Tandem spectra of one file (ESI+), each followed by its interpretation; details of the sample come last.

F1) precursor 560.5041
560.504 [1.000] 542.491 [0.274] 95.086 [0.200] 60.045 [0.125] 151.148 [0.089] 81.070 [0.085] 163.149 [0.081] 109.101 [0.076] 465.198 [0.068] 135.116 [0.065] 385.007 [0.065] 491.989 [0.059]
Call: Ion formula probably C36H66NO3+. Elutes at 8.1 min.
Chance of each structure for C36H62O3 [M+NH4]+: CCCCCCCCOC(=O)OC1CCC2(C)C(=CCC3C2CCC2(C)C(C(C)CCCC(C)C)CCC32)C1 (11%); other (89%)
Peak assignments: 60.045 = C2H6NO+; 81.070 = C6H9+; 95.086 = C7H11+; 109.101 = C8H13+; 135.116 = C10H15+; 151.148 = C11H19+; 163.149 = C12H19+; 560.504 = C36H66NO3+ (precursor)

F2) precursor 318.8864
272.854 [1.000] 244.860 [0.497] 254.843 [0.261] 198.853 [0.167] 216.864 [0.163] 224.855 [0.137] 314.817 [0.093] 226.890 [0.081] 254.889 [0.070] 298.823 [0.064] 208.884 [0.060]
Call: Reads as inorganic or metal-containing ion. Elutes at 8.3 min.

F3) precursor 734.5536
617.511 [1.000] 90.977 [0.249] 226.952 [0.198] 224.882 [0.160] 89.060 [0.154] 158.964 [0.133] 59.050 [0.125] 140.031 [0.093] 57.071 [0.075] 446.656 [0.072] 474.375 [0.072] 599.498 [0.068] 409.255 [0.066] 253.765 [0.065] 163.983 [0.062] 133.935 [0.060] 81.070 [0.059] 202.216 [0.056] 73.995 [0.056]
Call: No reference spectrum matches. Formula: undetermined. Fragments with one fitting formula: 89.060 C4H9O2+, 81.070 C6H9+, 59.050 C3H7O+. Commonly read as 89.060 (polyethylene glycol unit), though other structures fit. Elutes at 8.1 min.

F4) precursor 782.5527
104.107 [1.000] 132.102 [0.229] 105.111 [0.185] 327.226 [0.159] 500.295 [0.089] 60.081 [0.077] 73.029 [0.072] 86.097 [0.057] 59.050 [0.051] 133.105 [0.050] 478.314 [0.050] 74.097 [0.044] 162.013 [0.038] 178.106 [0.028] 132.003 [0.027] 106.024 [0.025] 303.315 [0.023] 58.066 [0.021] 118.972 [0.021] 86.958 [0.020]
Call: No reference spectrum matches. Formula: undetermined. Fragments with one fitting formula: 132.102 C6H14NO2+, 104.107 C5H14NO+, 86.097 C5H12N+, 73.029 C3H5O2+. Commonly read as 104.107 (choline), though other structures fit. Elutes at 8.0 min.

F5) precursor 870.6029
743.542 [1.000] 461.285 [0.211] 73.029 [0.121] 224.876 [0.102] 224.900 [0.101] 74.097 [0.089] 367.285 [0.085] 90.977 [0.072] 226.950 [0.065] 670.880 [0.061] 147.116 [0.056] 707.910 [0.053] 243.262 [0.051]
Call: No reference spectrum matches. Formula: undetermined. Fragments with one fitting formula: 74.097 C4H12N+, 73.029 C3H5O2+. Elutes at 7.9 min.

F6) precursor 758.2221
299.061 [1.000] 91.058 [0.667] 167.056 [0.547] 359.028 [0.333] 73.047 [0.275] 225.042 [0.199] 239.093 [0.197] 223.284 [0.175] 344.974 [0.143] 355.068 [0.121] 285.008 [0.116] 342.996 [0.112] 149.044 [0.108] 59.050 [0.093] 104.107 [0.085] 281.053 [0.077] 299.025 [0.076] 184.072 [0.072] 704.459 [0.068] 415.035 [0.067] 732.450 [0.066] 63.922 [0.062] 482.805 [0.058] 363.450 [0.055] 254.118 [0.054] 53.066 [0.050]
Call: Reads as siloxane background ion. Elutes at 8.1 min.

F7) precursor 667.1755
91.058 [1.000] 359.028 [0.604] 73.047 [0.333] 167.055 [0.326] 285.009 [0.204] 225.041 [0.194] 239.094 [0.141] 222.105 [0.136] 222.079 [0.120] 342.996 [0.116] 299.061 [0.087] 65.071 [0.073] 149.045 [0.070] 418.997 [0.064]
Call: Reads as siloxane background ion. Elutes at 9.0 min.

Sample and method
Acquired on: Q Exactive HF
Study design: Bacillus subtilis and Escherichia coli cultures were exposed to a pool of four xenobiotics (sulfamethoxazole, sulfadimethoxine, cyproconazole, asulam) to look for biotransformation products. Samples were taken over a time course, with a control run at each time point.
Run details: method: Q Exactive HF; run type: blank
Study: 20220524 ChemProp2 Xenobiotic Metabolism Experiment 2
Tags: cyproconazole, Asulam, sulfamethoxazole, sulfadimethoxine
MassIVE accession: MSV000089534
